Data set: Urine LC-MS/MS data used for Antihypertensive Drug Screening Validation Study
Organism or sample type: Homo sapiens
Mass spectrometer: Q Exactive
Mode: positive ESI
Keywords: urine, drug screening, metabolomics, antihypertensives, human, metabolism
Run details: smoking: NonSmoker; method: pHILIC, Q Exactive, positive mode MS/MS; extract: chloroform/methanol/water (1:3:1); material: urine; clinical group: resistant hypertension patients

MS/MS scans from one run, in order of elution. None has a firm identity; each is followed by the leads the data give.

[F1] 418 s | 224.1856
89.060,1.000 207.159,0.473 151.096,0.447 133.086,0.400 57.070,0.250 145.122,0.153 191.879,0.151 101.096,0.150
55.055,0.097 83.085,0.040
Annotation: No annotation.

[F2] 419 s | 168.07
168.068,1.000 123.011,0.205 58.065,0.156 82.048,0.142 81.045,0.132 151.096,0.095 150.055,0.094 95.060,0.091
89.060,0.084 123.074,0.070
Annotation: Fragments with one fitting formula: 95.060 C5H7N2+, 89.060 C4H9O2+, 58.065 C3H8N+.

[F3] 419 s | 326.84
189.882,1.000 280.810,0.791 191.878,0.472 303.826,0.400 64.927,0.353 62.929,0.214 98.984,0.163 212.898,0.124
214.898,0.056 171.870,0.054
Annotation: Reads as inorganic or metal-containing ion.

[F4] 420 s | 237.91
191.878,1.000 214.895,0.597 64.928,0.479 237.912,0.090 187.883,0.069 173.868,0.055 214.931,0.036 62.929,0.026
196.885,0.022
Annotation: Reads as inorganic or metal-containing ion.

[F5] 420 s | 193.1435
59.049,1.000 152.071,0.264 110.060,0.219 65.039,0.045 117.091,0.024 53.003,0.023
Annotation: Fragments with one fitting formula: 59.049 C3H7O+.

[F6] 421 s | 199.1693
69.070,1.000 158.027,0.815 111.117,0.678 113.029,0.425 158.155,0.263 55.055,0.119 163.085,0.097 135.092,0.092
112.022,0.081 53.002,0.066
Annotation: Fragments with one fitting formula: 69.070 C5H9+, 55.055 C4H7+.

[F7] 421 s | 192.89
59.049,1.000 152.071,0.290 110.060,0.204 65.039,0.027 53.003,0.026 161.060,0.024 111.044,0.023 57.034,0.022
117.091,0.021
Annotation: Not annotated.

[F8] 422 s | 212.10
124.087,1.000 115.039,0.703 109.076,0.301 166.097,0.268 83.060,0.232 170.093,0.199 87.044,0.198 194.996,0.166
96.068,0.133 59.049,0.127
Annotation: Fragments with one fitting formula: 115.039 C5H7O3+, 87.044 C4H7O2+, 83.060 C4H7N2+, 59.049 C3H7O+.

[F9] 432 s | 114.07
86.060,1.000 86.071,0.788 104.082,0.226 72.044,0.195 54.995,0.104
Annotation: No annotation.

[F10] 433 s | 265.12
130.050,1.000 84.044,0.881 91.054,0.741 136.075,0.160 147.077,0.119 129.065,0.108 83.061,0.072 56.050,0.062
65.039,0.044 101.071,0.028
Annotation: Fragments with one fitting formula: 147.077 C5H11N2O3+, 130.050 C5H8NO3+, 91.054 C7H7+, 84.044 C4H6NO+, 83.061 C4H7N2+, 56.050 C3H6N+.

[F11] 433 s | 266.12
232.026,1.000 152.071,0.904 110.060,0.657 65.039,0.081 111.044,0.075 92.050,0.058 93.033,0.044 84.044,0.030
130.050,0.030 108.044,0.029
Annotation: Fragments with one fitting formula: 152.071 C8H10NO2+, 111.044 C6H7O2+, 110.060 C6H8NO+, 92.050 C6H6N+, 65.039 C5H5+.

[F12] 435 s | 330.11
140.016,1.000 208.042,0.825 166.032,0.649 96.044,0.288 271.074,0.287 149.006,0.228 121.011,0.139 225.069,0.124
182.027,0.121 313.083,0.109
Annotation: Fragments with one fitting formula: 96.044 C5H6NO+.

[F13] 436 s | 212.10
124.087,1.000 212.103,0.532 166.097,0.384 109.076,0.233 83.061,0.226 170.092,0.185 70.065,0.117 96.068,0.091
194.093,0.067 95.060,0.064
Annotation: Fragments with one fitting formula: 170.092 C7H12N3O2+, 83.061 C4H7N2+, 70.065 C4H8N+.

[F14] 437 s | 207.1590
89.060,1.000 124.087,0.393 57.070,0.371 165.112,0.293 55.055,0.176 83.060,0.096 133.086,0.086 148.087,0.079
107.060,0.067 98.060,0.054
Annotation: Fragments with one fitting formula: 165.112 C7H17O4+, 148.087 C8H10N3+, 133.086 C6H13O3+, 124.087 C6H10N3+, 107.060 C6H7N2+, 89.060 C4H9O2+, 57.070 C4H9+.

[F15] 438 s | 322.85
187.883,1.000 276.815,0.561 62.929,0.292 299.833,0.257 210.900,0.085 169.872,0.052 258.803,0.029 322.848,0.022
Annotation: Reads as inorganic or metal-containing ion.

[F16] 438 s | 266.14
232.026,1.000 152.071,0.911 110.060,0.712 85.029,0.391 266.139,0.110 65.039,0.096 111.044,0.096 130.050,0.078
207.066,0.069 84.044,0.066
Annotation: Fragments with one fitting formula: 152.071 C8H10NO2+, 130.050 C5H8NO3+, 111.044 C6H7O2+, 110.060 C6H8NO+, 85.029 C4H5O2+, 84.044 C4H6NO+, 65.039 C5H5+.

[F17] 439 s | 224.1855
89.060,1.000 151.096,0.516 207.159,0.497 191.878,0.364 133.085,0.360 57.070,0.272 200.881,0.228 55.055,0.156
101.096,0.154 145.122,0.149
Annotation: Unknown.

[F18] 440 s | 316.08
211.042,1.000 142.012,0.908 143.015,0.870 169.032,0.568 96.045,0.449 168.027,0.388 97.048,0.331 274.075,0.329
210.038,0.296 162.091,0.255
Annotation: Fragments with one fitting formula: 96.045 C5H6NO+.

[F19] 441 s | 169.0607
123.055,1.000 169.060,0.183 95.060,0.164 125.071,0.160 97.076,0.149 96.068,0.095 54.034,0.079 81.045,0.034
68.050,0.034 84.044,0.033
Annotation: Fragments with one fitting formula: 97.076 C5H9N2+, 95.060 C5H7N2+, 54.034 C3H4N+.

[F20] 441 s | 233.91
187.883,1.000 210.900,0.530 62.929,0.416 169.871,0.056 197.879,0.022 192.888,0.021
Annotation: Reads as inorganic or metal-containing ion.

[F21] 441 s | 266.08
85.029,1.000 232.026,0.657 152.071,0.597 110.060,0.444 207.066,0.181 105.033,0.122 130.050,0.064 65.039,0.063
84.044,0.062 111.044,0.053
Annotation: Fragments with one fitting formula: 152.071 C8H10NO2+, 130.050 C5H8NO3+, 111.044 C6H7O2+, 110.060 C6H8NO+, 85.029 C4H5O2+, 84.044 C4H6NO+, 65.039 C5H5+.

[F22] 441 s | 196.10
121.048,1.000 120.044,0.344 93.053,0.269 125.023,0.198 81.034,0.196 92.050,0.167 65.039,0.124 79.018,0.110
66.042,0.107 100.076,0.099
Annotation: No confident match or formula.

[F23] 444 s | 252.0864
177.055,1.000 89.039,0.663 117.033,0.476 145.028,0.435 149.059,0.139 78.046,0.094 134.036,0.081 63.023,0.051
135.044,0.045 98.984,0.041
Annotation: Fragments with one fitting formula: 89.039 C7H5+, 63.023 C5H3+.

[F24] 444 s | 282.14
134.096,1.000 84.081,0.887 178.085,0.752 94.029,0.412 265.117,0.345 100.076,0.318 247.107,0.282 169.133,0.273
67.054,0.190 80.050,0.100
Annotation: Fragments with one fitting formula: 80.050 C5H6N+, 67.054 C5H7+.

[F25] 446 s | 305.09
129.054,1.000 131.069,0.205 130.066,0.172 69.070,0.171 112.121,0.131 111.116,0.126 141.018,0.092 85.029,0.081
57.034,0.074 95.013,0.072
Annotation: Fragments with one fitting formula: 130.066 C9H8N+, 129.054 C6H9O3+, 95.013 C5H3O2+, 85.029 C4H5O2+, 69.070 C5H9+, 57.034 C3H5O+.

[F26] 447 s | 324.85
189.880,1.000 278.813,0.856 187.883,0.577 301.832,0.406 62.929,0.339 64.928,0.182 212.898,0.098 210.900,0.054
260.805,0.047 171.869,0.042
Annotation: Reads as inorganic or metal-containing ion.

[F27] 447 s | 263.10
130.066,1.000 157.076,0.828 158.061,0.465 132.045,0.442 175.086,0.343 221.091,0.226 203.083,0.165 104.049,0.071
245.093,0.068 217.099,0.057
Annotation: Fragments with one fitting formula: 104.049 C7H6N+.

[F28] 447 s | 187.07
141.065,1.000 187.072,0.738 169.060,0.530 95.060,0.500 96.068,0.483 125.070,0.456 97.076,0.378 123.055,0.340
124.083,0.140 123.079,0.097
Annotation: Fragments with one fitting formula: 97.076 C5H9N2+, 95.060 C5H7N2+.

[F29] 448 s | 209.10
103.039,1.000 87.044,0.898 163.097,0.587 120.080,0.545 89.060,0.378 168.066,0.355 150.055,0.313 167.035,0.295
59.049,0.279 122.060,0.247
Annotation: Fragments with one fitting formula: 103.039 C4H7O3+, 89.060 C4H9O2+, 59.049 C3H7O+.

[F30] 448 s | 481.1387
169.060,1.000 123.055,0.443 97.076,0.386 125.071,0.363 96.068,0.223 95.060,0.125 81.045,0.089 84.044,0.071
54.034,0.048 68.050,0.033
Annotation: Fragments with one fitting formula: 97.076 C5H9N2+, 95.060 C5H7N2+, 84.044 C4H6NO+, 81.045 C4H5N2+.
